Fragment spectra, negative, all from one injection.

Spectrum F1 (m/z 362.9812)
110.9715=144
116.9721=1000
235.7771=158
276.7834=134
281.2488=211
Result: Reads as inorganic or metal-containing ion. Retention time: 24.3 min. Energy setting: 30.

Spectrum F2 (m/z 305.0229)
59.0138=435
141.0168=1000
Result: Reads as salt cluster ion (C8H12O8Na3-). Retention time: 24.3 min. Energy setting: 30.

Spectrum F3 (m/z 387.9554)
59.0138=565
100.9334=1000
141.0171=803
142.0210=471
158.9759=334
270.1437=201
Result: Reads as inorganic or metal-containing ion. This scan alone may not settle the call. The spectrum may be mixed. Retention time: 24.3 min. Energy setting: 30.

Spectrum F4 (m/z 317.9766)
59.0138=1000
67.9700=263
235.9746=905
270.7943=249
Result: Reads as inorganic or metal-containing ion. Retention time: 24.3 min. Energy setting: 30.

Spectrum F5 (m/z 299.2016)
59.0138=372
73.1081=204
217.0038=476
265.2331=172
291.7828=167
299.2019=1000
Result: Best ion formula, uncertain: C20H27O2-. This scan alone may not settle the call. The spectrum may be mixed. Retention time: 24.3 min. Energy setting: 30.

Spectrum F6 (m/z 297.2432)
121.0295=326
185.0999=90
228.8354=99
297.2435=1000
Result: Best ion formula, uncertain: C18H33O3-. The spectrum may be mixed. Retention time: 24.3 min. Energy setting: 30.

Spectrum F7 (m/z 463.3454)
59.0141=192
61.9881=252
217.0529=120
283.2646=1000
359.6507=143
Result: Candidate ion formulas, none certain: C25H51O5S- 0.18; C27H48N2O2P- 0.16. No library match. The spectrum may be mixed. Retention time: 24.3 min. Energy setting: 30.

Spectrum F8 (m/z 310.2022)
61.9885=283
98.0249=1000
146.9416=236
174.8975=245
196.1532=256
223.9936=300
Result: Best ion formula, uncertain: C17H28NO4-. This scan alone may not settle the call. Retention time: 24.3 min. Energy setting: 30.
Annotated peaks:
98.0249: C4H4NO2-

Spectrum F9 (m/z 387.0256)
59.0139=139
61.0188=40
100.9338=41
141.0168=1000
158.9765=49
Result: Reads as salt cluster ion (C10H15O10Na4-). Retention time: 24.3 min. Energy setting: 30.

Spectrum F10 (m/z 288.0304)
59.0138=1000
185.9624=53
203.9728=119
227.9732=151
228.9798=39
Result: Candidate ion formulas, none certain: C7H15NO7PS- 0.15. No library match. The spectrum may be mixed. Retention time: 24.3 min. Energy setting: 30.

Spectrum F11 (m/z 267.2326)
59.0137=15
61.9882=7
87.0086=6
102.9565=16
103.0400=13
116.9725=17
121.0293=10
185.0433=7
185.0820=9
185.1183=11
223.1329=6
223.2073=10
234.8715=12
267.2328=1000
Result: Best ion formula, uncertain: C17H31O2-. Retention time: 24.3 min. Energy setting: 30.

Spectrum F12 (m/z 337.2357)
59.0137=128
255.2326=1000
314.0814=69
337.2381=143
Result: Best ion formula, uncertain: C18H34NaO4-. Another ion of the same compound would help confirm this. Retention time: 24.3 min. Energy setting: 30.
Annotated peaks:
59.0137: C2H3O2-
255.2326: C16H31O2-
337.2381: C18H34NaO4- precursor

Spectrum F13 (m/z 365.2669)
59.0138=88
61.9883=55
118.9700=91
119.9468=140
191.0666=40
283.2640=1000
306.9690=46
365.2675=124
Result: Best ion formula, uncertain: C20H38NaO4-. Another ion of the same compound would help confirm this. Retention time: 24.3 min. Energy setting: 30.
Annotated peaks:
59.0138: C2H3O2-
283.2640: C18H35O2-
365.2675: C20H38NaO4- precursor

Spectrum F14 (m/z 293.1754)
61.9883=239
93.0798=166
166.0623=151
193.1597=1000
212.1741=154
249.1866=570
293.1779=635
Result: Losses from the precursor: CO2 to 249.1866. Candidate ion formulas, none certain: C17H25O4- 0.79. If C17H25O4-: fragment formulas: 249.1866 C16H25O2-, 193.1597 C13H21O-. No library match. Retention time: 24.3 min. Energy setting: 30.

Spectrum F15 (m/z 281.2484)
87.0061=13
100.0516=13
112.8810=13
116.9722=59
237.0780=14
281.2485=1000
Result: Best ion formula, uncertain: C18H33O2-. This scan alone may not settle the call. Retention time: 24.3 min. Energy setting: 30.

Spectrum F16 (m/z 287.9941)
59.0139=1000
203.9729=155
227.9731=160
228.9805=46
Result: Losses from the precursor: C2H4O2 to 227.9731. Candidate ion formulas, none certain: C8H8N3O5P2- 0.70. Top candidate: [M-H]- of C8H9N3O5P2. If C8H8N3O5P2-: assigned ions: 227.9731 C6H4N3O3P2-, 203.9729 C4H4N3O3P2-, 59.0139 C2H3O2-. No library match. Retention time: 24.3 min. Energy setting: 30.

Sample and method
Species: Caenorhabditis elegans
Acquired on: Thermo Orbitrap ID-X Tribrid
Preparation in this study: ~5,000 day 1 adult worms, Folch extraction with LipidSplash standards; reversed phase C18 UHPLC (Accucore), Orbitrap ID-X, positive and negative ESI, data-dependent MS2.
Medium: NGM plates with OP50, 51 mM NaCl
Genotype: wild type
Time: day 1 adult
Material: whole worms (day 1 adults)
Method: negative mode lipidomics, C18
Dataset: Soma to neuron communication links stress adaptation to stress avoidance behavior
